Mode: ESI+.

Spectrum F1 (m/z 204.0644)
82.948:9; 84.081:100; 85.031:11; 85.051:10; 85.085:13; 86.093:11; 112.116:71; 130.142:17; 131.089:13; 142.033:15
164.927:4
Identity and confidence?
Composition C9H11NNaO3+; not identified further. Another ion of the same compound would help confirm this. Some main peaks are unassigned, so the spectrum may be mixed. Eluted at 35 s.

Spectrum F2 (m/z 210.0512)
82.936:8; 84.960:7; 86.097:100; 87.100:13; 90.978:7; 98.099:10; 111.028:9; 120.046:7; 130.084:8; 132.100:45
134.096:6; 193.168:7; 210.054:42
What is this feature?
Best ion formula, uncertain: C11H9NNaO2+. Another ion of the same compound would help confirm this. Some main peaks are unassigned, so the spectrum may be mixed. Eluted at 39 s.

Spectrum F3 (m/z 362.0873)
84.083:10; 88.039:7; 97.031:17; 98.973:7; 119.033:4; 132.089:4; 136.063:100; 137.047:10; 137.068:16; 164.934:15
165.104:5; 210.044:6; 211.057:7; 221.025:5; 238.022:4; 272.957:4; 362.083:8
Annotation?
Likely formula C11H16N5O7P ([M+H]+, ion C11H17N5O7P+). Eluted at 45 s.
Structure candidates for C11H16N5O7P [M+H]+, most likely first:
  COP(=O)(O)OCC1OC(n2cnc3c(N)ncnc32)C(O)C1O (30%)
  other (70%)
Peak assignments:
  88.039 C3H6NO2+
  97.031 C5H5O2+
  165.104 C9H13N2O+

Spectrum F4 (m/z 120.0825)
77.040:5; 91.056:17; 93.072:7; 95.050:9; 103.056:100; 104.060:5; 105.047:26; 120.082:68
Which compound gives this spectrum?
Best ion formula, uncertain: C8H10N+. A better scan would help confirm this. Eluted at 47 s.
Peak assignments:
  77.040 C6H5+ loss of C2H5N
  91.056 C7H7+ loss of CH3N
  93.072 C7H9+ loss of HCN
  103.056 C8H7+ loss of NH3
  120.082 C8H10N+ (precursor)

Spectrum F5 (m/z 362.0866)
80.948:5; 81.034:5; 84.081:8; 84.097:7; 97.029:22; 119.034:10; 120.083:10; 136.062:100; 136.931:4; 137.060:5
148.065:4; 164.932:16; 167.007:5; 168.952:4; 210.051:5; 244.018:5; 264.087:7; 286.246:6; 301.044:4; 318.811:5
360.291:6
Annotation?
Best ion formula, uncertain: C11H17N5O7P+. Eluted at 49 s.
Structure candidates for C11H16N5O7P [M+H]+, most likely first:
  COP(=O)(O)OCC1OC(n2cnc3c(N)ncnc32)C(O)C1O (32%)
  2'-O-methyladenosine 5'-monophosphate, COC1C(O)C(COP(=O)(O)O)OC1n1cnc2c(N)ncnc21 (7%)
  other (61%)
Peak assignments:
  81.034 C5H5O+
  84.081 C5H10N+
  97.029 C5H5O2+
  210.051 C8H8N3O4+

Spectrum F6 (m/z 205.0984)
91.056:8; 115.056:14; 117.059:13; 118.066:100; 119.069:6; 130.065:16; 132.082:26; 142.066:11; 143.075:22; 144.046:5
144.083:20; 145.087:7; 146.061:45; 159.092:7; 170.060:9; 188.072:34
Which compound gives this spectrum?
[M+H]+ of C11H12N2O2, probably Tryptophan, NC(Cc1c[nH]c2ccccc12)C(=O)O. Likely class: Indoles and derivatives. Eluted at 50 s.
Structure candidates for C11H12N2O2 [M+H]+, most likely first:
  Tryptophan, NC(Cc1c[nH]c2ccccc12)C(=O)O (71%)
  other (29%)
Peak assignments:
  91.056 C7H7+
  115.056 C9H7+ loss of C2H6N2O2
  118.066 C8H8N+ from *c1c[nH]c2ccccc12
  130.065 C9H8N+ indolylmethyl (quinolinium)
  132.082 C9H10N+ from *Cc1c[nH]c2ccccc12
  142.066 C10H8N+ loss of CH5NO2
  144.046 C9H6NO+ loss of C2H7NO
  144.083 C10H10N+ loss of CH3NO2
  146.061 C9H8NO+ loss of C2H5NO
  159.092 C10H11N2+ tryptophan immonium
  170.060 C11H8NO+ loss of H2O + NH3
  188.072 C11H10NO2+ loss of NH3

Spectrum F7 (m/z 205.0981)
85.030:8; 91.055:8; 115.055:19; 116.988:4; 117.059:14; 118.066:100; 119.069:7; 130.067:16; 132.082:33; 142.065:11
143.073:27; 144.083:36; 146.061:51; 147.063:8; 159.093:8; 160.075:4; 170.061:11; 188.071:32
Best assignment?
[M+H]+ of C11H12N2O2, probably Tryptophan, NC(Cc1c[nH]c2ccccc12)C(=O)O. Likely class: Indoles and derivatives. Eluted at 51 s.
Structure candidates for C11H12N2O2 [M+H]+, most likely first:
  Tryptophan, NC(Cc1c[nH]c2ccccc12)C(=O)O (71%)
  other (29%)
Peak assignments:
  85.030 C4H5O2+
  91.055 C7H7+
  115.055 C9H7+ loss of C2H6N2O2
  118.066 C8H8N+ from *c1c[nH]c2ccccc12
  130.067 C9H8N+ indolylmethyl (quinolinium)
  132.082 C9H10N+ from *Cc1c[nH]c2ccccc12
  142.065 C10H8N+ loss of CH5NO2
  144.083 C10H10N+ loss of CH3NO2
  146.061 C9H8NO+ loss of C2H5NO
  159.093 C10H11N2+ tryptophan immonium
  160.075 C10H10NO+ loss of CH3NO
  170.061 C11H8NO+ loss of H2O + NH3
  188.071 C11H10NO2+ loss of NH3

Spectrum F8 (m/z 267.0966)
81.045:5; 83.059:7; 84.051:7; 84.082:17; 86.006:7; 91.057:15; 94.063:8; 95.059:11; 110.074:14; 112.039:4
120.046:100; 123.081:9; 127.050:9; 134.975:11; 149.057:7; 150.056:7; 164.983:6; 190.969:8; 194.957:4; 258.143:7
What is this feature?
Best ion formula, uncertain: C12H15N2O5+. A better scan would help confirm this. Eluted at 72 s.
Structure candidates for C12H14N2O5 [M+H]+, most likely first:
  Aminobenzoyl-glutamate, Nc1ccc(C(=O)NC(CCC(=O)O)C(=O)O)cc1 (21%)
  other (79%)
Peak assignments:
  81.045 C4H5N2+
  83.059 C4H7N2+
  84.082 C5H10N+
  95.059 C5H7N2+
  112.039 C5H6NO2+
  120.046 C7H6NO+
  123.081 C8H11O+
  127.050 C5H7N2O2+
  149.057 C4H9N2O4+
  150.056 C8H8NO2+

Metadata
Source: Mus musculus
Instrument: maXis
Preparation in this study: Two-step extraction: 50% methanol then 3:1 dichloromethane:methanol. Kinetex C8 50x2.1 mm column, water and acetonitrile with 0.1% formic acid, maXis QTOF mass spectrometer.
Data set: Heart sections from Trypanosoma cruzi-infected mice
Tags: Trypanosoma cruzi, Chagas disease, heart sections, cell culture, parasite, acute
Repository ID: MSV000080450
